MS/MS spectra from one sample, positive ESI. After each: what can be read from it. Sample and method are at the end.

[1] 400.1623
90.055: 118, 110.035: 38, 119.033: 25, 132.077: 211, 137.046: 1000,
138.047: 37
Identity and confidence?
By mass alone: 90.055 C3H8NO2+. Eluted at 0.6 min.

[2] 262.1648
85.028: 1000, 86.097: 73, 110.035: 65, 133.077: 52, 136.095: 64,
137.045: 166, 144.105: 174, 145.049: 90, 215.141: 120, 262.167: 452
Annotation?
Best ion formula, uncertain: C12H24NO5+. Eluted at 0.6 min.
Peaks:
85.028 C4H5O2+
86.097 C5H12N+
145.049 C6H9O4+
262.167 C12H24NO5+ (precursor)

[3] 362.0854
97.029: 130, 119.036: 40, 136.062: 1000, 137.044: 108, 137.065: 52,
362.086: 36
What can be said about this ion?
C11H17N5O7P+; most likely C11H16N5O7P as [M+H]+. No structure assigned. Eluted at 0.7 min.
Structure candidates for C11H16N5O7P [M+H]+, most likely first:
COP(=O)(O)OCC1OC(n2cnc3c(N)ncnc32)C(O)C1O: 0.30
something else: 0.70
Peaks:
97.029 C5H5O2+
136.062 C5H6N5+
362.086 C11H17N5O7P+ (precursor)

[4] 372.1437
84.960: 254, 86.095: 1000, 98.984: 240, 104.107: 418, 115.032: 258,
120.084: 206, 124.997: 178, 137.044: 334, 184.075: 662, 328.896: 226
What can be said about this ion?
By mass alone: 104.107 C5H14NO+, 86.095 C5H12N+. Often a marker: 104.107 (choline); isomers are possible. Eluted at 0.8 min.

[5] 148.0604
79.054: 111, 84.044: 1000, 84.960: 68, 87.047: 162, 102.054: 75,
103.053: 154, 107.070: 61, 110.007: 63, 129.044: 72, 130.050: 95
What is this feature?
C5H10NO4+; most likely C5H9NO4 as [M+H]+. No structure assigned. Likely class: Carboxylic acids and derivatives. Eluted at 0.8 min.
Structure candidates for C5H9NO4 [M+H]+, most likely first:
glutamic acid, NC(CCC(=O)O)C(=O)O: 0.36
4-Hydroxyglutamate semialdehyde, NC(CC(O)C=O)C(=O)O: 0.06
something else: 0.58
Peaks:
84.044 C4H6NO+ loss of CH2O2 + H2O
130.050 C5H8NO3+ loss of H2O

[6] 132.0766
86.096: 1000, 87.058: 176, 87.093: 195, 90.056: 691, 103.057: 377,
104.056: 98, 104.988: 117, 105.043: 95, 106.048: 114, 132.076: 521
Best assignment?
The ion is C4H10N3O2+. This scan alone may not settle the call. Some main peaks are unassigned, so the spectrum may be mixed. Eluted at 0.9 min.

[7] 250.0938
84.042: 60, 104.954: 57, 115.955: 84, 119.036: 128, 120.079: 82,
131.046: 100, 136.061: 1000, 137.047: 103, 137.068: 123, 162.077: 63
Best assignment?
The ion is C10H12N5O3+. Eluted at 1.0 min.
Structure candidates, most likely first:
Adenosine, Nc1ncnc2c1ncn2C1OC(CO)C(O)C1O as [M+H-H2O]+: 0.30
Nc1ncnc2c1ncn2C1OC(CO)C=C1O as [M+H]+: 0.06
Nc1ncnc2c1ncn2C1CC(O)=C(CO)O1 as [M+H]+: 0.04
Nc1ncnc2c1ncn2C1OC(CO)C2OC21 as [M+H]+: 0.04
something else: 0.56
Peaks:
119.036 C5H3N4+
131.046 C4H7N2O3+
136.061 C5H6N5+
137.047 C7H7NO2+•
137.068 C5H7N5+•
162.077 C7H8N5+ loss of C3H4O3

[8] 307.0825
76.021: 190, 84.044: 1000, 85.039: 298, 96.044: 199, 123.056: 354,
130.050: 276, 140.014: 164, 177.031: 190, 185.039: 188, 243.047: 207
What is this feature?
By mass alone: 85.039 C3H5N2O+, 84.044 C4H6NO+. Often a marker: 84.044 (glutamate or glutamine fragment); isomers are possible. Eluted at 1.0 min.

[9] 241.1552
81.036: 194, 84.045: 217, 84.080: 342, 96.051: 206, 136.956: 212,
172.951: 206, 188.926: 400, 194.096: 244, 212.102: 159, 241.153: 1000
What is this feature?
Best ion formula, uncertain: C12H21N2O3+. This scan alone may not settle the call. Eluted at 1.1 min.

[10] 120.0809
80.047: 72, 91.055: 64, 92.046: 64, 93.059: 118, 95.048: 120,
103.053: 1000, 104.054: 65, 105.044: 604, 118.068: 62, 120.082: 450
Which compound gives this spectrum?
The ion is C8H10N+. This scan alone may not settle the call. Eluted at 1.1 min.
Peaks:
91.055 C7H7+ loss of CH3N
103.053 C8H7+ loss of NH3
120.082 C8H10N+ (precursor)

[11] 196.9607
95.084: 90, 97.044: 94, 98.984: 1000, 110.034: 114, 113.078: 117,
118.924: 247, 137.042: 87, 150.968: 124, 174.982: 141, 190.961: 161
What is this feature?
Reads as inorganic or metal-containing ion. This scan alone may not settle the call. Eluted at 1.1 min.

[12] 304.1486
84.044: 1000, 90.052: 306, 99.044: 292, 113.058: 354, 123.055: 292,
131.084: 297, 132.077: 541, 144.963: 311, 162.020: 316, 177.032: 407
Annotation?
By mass alone: 84.044 C4H6NO+. Often a marker: 84.044 (glutamate or glutamine fragment); isomers are possible. Eluted at 1.2 min.

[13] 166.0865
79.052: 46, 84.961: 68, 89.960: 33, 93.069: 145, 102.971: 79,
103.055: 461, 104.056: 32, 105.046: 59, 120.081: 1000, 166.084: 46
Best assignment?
Likely Phenylalanine, NC(Cc1ccccc1)C(=O)O (C9H11NO2, [M+H]+). This scan alone may not settle the call. Eluted at 1.2 min.
Structure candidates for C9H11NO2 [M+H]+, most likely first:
Phenylalanine, NC(Cc1ccccc1)C(=O)O: 0.77
something else: 0.23
Peaks:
103.055 C8H7+ loss of CH5NO2
120.081 C8H10N+ phenylalanine immonium
166.084 C9H12NO2+ (precursor)

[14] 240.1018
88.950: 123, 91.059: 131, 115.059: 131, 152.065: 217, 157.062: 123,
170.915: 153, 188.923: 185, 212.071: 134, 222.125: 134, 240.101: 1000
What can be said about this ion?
Best ion formula, uncertain: C15H14NO2+. This scan alone may not settle the call. Some main peaks are unassigned, so the spectrum may be mixed. Eluted at 1.3 min.

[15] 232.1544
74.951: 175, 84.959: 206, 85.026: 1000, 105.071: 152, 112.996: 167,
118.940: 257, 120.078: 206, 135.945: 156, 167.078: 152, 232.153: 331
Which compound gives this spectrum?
Best ion formula, uncertain: C11H22NO4+. Some main peaks are unassigned, so the spectrum may be mixed. Eluted at 1.5 min.

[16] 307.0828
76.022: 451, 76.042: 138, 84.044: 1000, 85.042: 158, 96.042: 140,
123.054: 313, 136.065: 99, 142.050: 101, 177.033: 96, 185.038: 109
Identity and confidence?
By mass alone: 142.050 C6H8NO3+, 84.044 C4H6NO+. Often a marker: 84.044 (glutamate or glutamine fragment); isomers are possible. Eluted at 1.5 min.

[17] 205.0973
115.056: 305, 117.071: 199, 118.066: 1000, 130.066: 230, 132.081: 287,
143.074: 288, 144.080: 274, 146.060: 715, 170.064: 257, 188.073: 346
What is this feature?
Likely Tryptophan, NC(Cc1c[nH]c2ccccc12)C(=O)O (C11H12N2O2, [M+H]+). Eluted at 1.7 min.
Structure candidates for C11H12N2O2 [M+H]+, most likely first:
Tryptophan, NC(Cc1c[nH]c2ccccc12)C(=O)O: 0.80
something else: 0.20
Peaks:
118.066 C8H8N+ (*c1c[nH]c2ccccc12)
130.066 C9H8N+ indolylmethyl (quinolinium)
132.081 C9H10N+ (*Cc1c[nH]c2ccccc12)
143.074 C10H9N+•
144.080 C10H10N+ loss of CH3NO2
146.060 C9H8NO+ loss of C2H5NO

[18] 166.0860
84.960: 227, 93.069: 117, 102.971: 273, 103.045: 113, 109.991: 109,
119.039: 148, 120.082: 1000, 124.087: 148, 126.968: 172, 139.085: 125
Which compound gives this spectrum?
The ion is C9H12NO2+. Eluted at 1.8 min.

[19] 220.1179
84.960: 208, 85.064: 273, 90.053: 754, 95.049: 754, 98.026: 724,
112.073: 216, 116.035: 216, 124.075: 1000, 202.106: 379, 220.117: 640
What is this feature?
Tentatively pantothenic acid, CC(C)(CO)C(O)C(=O)NCCC(=O)O (C9H17NO5, [M+H]+). Eluted at 1.9 min.

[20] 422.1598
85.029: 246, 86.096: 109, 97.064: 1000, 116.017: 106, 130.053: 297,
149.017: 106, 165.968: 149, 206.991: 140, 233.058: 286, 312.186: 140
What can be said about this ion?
C16H28N3O8S+; most likely C16H27N3O8S as [M+H]+. No structure assigned. This scan alone may not settle the call. Eluted at 2.0 min.
Peaks:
85.029 C4H5O2+
86.096 C5H12N+
97.064 C6H9O+
116.017 C4H6NOS+
130.053 C8H6N2+•
149.017 C7H5N2S+
233.058 C8H13N2O4S+

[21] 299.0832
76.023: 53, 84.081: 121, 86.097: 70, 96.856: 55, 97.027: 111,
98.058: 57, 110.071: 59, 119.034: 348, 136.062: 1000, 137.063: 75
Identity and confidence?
By mass alone: 86.097 C5H12N+, 84.081 C5H10N+. Eluted at 2.3 min.

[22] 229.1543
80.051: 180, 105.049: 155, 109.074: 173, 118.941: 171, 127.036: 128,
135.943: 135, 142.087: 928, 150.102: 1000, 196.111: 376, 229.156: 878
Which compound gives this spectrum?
Best ion formula, uncertain: C11H21N2O3+. This scan alone may not settle the call. Eluted at 2.3 min.

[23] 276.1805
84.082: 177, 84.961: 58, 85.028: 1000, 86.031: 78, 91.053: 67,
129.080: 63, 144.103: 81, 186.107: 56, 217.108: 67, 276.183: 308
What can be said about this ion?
Best ion formula, uncertain: C13H26NO5+. Likely class: Fatty Acyls. Eluted at 2.3 min.
Peaks:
85.028 C4H5O2+
91.053 C7H7+
217.108 C10H17O5+ loss of C3H9N

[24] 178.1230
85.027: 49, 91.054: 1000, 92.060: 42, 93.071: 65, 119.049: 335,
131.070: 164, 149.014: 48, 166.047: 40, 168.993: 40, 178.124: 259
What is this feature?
The ion is C11H16NO+. This scan alone may not settle the call. Eluted at 2.3 min.
Peaks:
91.054 C7H7+ loss of C4H9NO
119.049 C8H7O+ loss of C3H9N
178.124 C11H16NO+ (precursor)

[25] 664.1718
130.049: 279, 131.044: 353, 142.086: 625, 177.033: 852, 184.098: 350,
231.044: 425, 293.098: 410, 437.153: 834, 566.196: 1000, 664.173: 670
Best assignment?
Mass differences fit H3PO4 to 566.196. By mass alone: 130.049 C5H8NO3+. Eluted at 2.3 min.

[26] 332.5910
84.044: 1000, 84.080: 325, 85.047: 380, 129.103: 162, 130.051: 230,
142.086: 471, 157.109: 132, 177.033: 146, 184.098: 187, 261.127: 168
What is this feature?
By mass alone: 84.080 C5H10N+, 84.044 C4H6NO+. Often a marker: 84.080 (lysine or pipecolate immonium), 84.044 (glutamate or glutamine fragment); isomers are possible. Eluted at 2.3 min.

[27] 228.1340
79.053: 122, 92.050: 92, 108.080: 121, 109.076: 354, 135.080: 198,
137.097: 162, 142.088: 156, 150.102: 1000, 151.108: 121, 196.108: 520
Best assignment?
Best ion formula, uncertain: C10H18N3O3+. This scan alone may not settle the call. Eluted at 2.3 min.
Peaks:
79.053 C6H7+
92.050 C6H6N+
108.080 C7H10N+
109.076 C6H9N2+
135.080 C9H11O+ loss of CH7N3O2
137.097 C9H13O+ loss of CH5N3O2
150.102 C8H12N3+ loss of C2H6O3
196.108 C9H14N3O2+ loss of CH4O

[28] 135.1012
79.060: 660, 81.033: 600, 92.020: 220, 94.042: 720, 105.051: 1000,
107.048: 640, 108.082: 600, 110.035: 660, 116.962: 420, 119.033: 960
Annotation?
Best ion formula, uncertain: C6H15O3+. This scan alone may not settle the call. Some main peaks are unassigned, so the spectrum may be mixed. Eluted at 2.3 min.

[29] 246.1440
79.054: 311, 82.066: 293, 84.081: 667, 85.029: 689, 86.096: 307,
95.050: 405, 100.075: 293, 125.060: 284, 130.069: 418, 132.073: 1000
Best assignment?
By mass alone: 125.060 C7H9O2+, 86.096 C5H12N+, 85.029 C4H5O2+, 84.081 C5H10N+, 79.054 C6H7+. Often a marker: 86.096 (leucine or isoleucine immonium), 84.081 (lysine or pipecolate immonium); isomers are possible. Eluted at 2.3 min.

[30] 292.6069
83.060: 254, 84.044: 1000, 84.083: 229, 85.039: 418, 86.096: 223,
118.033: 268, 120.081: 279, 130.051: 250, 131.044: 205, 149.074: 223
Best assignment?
By mass alone: 86.096 C5H12N+, 85.039 C3H5N2O+, 84.044 C4H6NO+, 83.060 C4H7N2+. Often a marker: 86.096 (leucine or isoleucine immonium), 84.044 (glutamate or glutamine fragment); isomers are possible. Eluted at 2.4 min.

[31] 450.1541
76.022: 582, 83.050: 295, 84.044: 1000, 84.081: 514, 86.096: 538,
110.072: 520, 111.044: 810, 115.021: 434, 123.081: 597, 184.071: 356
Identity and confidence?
By mass alone: 123.081 C8H11O+, 86.096 C5H12N+, 84.081 C5H10N+, 84.044 C4H6NO+, 83.050 C5H7O+. Often a marker: 84.081 (lysine or pipecolate immonium), 84.044 (glutamate or glutamine fragment); isomers are possible. Tentative formulas, best first: C17H28N3O9S+, score 0.09. Eluted at 2.4 min.

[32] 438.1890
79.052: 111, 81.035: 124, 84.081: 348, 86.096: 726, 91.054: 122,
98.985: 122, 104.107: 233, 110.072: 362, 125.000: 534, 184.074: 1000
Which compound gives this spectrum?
A weak lead: LPC 10:3;O2, C18H32NO9P, [M+H]+. Eluted at 2.4 min.
Peaks:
84.081 C5H10N+
86.096 C5H12N+
91.054 C7H7+
98.985 H4O4P+
104.107 C5H14NO+
125.000 C2H6O4P+
184.074 C5H15NO4P+

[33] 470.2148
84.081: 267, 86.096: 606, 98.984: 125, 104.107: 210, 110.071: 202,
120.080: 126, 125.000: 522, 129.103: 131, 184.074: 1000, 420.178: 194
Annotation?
A weak lead: PC 11:1;O2, C19H36NO10P, [M+H]+. Eluted at 2.4 min.
Peaks:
84.081 C5H10N+
86.096 C5H12N+
98.984 H4O4P+
104.107 C5H14NO+
120.080 C8H10N+
125.000 C2H6O4P+
184.074 C5H15NO4P+
420.178 C18H31NO8P+ loss of CH6O2

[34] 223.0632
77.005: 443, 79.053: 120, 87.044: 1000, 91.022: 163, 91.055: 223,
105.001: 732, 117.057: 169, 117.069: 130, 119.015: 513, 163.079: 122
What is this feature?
Best ion formula, uncertain: C8H15O5S+. Eluted at 2.4 min.
Structure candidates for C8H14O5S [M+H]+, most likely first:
methyl 3-(3-methoxy-3-oxopropyl)sulfinylpropanoate, COC(=O)CCS(=O)CCC(=O)OC: 0.32
something else: 0.68
Peaks:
77.005 C2H5OS+
79.053 C6H7+
87.044 C4H7O2+
91.022 C3H7OS+
91.055 C7H7+
105.001 C3H5O2S+
119.015 C4H7O2S+

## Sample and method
Mass spectrometer: maXis
Preparation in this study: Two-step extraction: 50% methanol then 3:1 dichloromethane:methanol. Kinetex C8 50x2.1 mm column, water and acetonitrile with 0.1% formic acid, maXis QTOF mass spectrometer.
Run type: pooled QC
Project: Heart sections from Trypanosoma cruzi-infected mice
